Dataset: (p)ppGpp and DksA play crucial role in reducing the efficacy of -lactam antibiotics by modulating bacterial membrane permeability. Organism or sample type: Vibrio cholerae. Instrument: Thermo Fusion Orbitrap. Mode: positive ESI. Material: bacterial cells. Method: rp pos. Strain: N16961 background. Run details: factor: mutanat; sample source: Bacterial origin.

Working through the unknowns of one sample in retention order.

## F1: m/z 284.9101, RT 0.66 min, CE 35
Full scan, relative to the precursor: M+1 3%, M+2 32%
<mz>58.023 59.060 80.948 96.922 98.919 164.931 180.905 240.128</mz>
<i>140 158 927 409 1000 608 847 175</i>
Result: Reads as inorganic or metal-containing ion.

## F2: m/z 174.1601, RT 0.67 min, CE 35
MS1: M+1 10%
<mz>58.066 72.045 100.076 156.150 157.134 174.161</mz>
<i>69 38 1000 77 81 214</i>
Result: Tentatively N-[3-(3-aminopropylamino)propyl]acetamide, CC(=O)NCCCNCCCN (C8H19N3O, [M+H]+). Class: Carboxylic acids and derivatives.
Ranked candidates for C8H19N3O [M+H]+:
- N-[3-(3-aminopropylamino)propyl]acetamide, CC(=O)NCCCNCCCN 0.65
- something else 0.35

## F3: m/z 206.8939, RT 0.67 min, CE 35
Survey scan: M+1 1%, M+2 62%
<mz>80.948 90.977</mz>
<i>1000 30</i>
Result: Likely salt cluster ion: CHO2Cl2Na4+.
